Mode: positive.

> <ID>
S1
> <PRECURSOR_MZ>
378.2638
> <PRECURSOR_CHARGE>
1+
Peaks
(378.264,100) (precursor) / (152.107,34) (C9H14NO+) / (138.091,23) (C8H12NO+) / (129.102,9) / (120.081,11) (C8H10N+) /
(86.096,20) (C5H12N+) / (84.081,14) (C5H10N+) / (84.044,7) (C4H6NO+) / (72.081,15) (C4H10N+) / (70.065,37) (C4H8N+)
Annotation: Ion formula probably C22H36NO4+. It comes off at 2.7 min.

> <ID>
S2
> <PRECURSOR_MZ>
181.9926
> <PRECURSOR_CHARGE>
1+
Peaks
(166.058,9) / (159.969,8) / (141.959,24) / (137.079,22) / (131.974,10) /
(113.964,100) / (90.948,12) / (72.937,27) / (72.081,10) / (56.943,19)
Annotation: Probably not a sample metabolite as such: iron adduct ion, FeC3H12NO2S+. It comes off at 0.9 min.

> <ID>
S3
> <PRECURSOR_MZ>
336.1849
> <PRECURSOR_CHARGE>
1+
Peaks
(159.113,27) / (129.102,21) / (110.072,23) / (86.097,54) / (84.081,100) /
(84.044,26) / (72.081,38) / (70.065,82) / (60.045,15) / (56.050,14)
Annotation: Low-mass fragments fit 129.102 C6H13N2O+, 110.072 C5H8N3+, 86.097 C5H12N+, 84.081 C5H10N+, 84.044 C4H6NO+, 72.081 C4H10N+, 70.065 C4H8N+, 60.045 C2H6NO+, 56.050 C3H6N+. Possible markers: 110.072 (histidine immonium), 86.097 (leucine or isoleucine immonium), 84.081 (lysine or pipecolate immonium). It comes off at 1.5 min.

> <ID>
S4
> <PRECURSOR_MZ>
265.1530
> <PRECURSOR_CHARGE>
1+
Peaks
(144.048,27) / (122.071,100) / (120.081,19) (C8H10N+ (loss of C6H11NO3)) / (104.107,29) (C5H14NO+ (loss of C9H7NO2)) / (86.096,77) (C5H12N+ (loss of C9H9NO3)) /
(84.081,42) (C5H10N+ (loss of C9H11NO3)) / (72.081,79) (C4H10N+ (loss of C10H11NO3)) / (70.065,98) (C4H8N+ (loss of C10H13NO3)) / (69.070,21) (C5H9+ (loss of C9H12N2O3)) / (55.055,24) (C4H7+)
Annotation: C14H21N2O3+; most likely C14H20N2O3 as [M+H]+. No structure assigned. Likely class: Carboxylic acids and derivatives. It comes off at 0.6 min.

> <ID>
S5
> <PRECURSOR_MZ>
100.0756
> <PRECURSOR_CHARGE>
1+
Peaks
(100.076,100) (precursor) / (83.085,8) / (83.049,8) (C5H7O+ (loss of NH3)) / (83.013,4) / (82.065,6) (C5H8N+ (loss of H2O)) /
(72.081,5) (C4H10N+ (loss of CO)) / (58.065,4) (C3H8N+ (loss of C2H2O)) / (57.070,6) (C4H9+ (loss of HNCO)) / (56.050,12) (C3H6N+ (loss of C2H4O)) / (55.055,17) (C4H7+ (loss of CH3NO))
Annotation: C5H10NO+; most likely C5H9NO as [M+H]+. No structure assigned. It comes off at 3.8 min.

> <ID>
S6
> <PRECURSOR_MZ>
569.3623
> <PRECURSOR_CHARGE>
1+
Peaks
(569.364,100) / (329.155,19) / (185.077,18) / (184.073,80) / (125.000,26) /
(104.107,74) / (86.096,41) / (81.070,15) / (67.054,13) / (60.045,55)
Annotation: Low-mass fragments fit 104.107 C5H14NO+, 86.096 C5H12N+, 81.070 C6H9+, 67.054 C5H7+, 60.045 C2H6NO+. Possible markers: 104.107 (choline). It comes off at 3.8 min.

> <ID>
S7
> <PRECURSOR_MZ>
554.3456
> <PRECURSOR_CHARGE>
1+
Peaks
(449.302,22) (C23H46O6P+ (loss of C3H7NO3)) / (369.336,100) (C23H45O3+ (loss of C3H8NO6P)) / (184.073,34) (C5H15NO4P+) / (155.010,32) (C3H8O5P+) / (106.050,35) (C3H8NO3+) /
(104.107,40) (C5H14NO+) / (98.984,46) (H4O4P+) / (88.039,77) (C3H6NO2+) / (86.096,24) (C5H12N+) / (57.070,34) (C4H9+)
Annotation: A weak lead: LPS 20:0, C26H52NO9P, [M+H]+. It comes off at 3.3 min.

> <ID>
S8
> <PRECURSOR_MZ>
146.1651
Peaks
(129.139,8) (C7H17N2+ (loss of NH3)) / (128.050,30) / (118.065,39) / (112.112,19) / (100.076,8) /
(100.047,10) / (100.022,11) / (91.054,12) / (86.096,86) (C5H12N+ (loss of C2H8N2)) / (72.081,100) (C4H10N+ (loss of C3H10N2))
Annotation: Tentatively spermidine, NCCCCNCCCN (C7H19N3, [M+H]+). Likely class: Organonitrogen compounds. It comes off at 1.8 min.
Candidates for C7H19N3 [M+H]+, with the chance of each: spermidine, NCCCCNCCCN: 65%; not listed: 35%

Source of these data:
Sample origin: Mus musculus
Mass spectrometer: Q Exactive
Material: large intestine tissue
Method: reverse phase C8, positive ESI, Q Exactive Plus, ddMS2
Health: healthy
Setting: 5 cm from anus
Time: 89 days post infection
Treatment: uninfected control
Study: Mice GIMap Large-Intestine Positive
